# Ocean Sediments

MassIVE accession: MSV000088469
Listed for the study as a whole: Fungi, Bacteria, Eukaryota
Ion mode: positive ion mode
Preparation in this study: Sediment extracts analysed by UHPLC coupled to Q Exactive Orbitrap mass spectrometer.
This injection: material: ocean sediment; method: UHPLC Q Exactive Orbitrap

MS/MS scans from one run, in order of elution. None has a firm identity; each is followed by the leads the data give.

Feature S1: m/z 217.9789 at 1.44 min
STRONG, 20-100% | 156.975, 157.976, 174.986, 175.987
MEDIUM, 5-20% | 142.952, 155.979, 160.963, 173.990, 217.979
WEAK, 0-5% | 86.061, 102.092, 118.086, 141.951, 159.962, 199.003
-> Reads as inorganic or metal-containing ion. (p = 0.80)

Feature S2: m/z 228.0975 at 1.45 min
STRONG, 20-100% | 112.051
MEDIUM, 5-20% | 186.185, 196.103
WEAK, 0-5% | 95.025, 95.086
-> [M+H]+ of C9H13N3O4, probably Deoxycytidine, N=c1ccn(C2CC(O)C(CO)O2)c(O)n1. Class: Pyrimidine nucleosides. (p = 0.78).
Peaks:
- 112.051 = C4H6N3O+ (loss of C5H8O3)
Candidates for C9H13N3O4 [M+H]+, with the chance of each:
- Deoxycytidine, N=c1ccn(C2CC(O)C(CO)O2)c(O)n1 0.78
- none of these 0.22

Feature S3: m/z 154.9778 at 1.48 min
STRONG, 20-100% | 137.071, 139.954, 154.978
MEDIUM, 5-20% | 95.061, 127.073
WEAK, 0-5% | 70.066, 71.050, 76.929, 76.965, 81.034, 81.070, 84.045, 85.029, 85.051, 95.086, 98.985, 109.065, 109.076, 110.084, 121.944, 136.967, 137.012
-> No annotation.

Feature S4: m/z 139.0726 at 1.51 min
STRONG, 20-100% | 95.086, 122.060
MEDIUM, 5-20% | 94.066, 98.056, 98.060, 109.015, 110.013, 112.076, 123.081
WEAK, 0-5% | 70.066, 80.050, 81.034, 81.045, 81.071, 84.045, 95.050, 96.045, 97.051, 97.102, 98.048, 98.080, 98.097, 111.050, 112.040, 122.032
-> Ion formula probably C4H7N6+. Possibly formed in the source. Much of the strong signal is not assigned to this ion.

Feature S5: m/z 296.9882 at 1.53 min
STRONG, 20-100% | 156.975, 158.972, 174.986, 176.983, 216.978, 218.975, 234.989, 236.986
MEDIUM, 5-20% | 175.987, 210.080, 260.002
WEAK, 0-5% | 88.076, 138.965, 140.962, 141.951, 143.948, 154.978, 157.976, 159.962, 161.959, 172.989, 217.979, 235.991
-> Reads as inorganic or metal-containing ion. (p = 0.80)

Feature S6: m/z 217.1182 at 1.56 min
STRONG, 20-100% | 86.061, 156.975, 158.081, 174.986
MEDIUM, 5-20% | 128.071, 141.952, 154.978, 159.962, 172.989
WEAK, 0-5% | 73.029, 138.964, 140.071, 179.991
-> Composition C9H17N2O4+; not identified further. Much of the strong signal is not assigned to this ion.

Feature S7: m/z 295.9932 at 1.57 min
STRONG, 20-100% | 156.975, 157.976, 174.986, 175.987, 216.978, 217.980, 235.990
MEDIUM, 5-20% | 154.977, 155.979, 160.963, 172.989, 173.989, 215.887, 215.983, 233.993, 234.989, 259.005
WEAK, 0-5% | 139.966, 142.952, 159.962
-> Reads as inorganic or metal-containing ion. (p = 0.80)

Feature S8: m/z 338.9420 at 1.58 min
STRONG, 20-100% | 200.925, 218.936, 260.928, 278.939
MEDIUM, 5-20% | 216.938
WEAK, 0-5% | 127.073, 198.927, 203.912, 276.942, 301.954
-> Reads as inorganic or metal-containing ion. (p = 0.80)

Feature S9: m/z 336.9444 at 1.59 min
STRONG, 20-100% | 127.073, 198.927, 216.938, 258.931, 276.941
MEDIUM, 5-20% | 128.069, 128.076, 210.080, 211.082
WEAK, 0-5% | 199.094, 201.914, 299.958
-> Reads as inorganic or metal-containing ion. (p = 0.80)

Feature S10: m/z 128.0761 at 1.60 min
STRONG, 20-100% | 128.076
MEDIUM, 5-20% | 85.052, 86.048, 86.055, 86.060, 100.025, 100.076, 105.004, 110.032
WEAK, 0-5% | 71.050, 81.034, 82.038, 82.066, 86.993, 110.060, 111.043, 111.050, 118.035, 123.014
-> Unknown.

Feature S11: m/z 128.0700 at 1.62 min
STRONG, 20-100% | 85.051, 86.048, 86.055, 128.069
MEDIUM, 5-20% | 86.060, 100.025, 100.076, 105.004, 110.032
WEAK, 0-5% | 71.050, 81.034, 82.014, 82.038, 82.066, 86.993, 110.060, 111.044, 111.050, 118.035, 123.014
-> Precursor loses CO to 100.076, C2H2O to 86.060, CH2O2 to 82.066. Low-mass fragments fit 100.076 C5H10NO+, 86.060 C4H8NO+, 82.066 C5H8N+.

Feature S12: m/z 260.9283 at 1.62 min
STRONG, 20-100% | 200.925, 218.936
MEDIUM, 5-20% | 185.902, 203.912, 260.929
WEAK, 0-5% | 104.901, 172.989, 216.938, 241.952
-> Reads as inorganic or metal-containing ion. (p = 0.80)

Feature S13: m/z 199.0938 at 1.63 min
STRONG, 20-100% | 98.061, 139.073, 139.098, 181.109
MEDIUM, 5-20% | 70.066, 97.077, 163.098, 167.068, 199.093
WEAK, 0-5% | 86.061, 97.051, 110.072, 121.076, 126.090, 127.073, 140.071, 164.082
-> Ion formula probably C6H11N6O2+. A better scan would help confirm this.

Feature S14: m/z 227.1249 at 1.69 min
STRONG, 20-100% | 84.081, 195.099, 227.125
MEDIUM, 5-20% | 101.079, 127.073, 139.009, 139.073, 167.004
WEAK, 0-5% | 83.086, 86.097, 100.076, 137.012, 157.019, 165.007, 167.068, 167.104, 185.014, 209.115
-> Precursor loses CH4O to 195.099.

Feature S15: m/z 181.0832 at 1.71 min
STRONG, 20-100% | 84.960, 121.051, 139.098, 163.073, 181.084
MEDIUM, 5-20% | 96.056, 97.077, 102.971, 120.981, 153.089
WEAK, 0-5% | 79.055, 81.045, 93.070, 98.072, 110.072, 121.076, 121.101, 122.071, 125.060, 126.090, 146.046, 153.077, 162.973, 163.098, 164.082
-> Ion formula probably C6H9N6O+. (p = 0.67).
Peaks:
- 81.045 = C4H5N2+ (loss of C2H4N4O)
- 96.056 = C4H6N3+ (loss of C2H3N3O)
- 110.072 = C5H8N3+ (loss of CHN3O)
- 121.051 = C5H5N4+ (loss of CH4N2O)
- 146.046 = C6H4N5+ (loss of H2O + NH3)
- 163.073 = C6H7N6+ (loss of H2O)
- 181.084 = precursor
Candidates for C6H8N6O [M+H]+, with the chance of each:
- (2,6-diamino-7H-purin-8-yl)methanol, Nc1nc(N)c2[nH]c(CO)nc2n1 0.34
- none of these 0.66
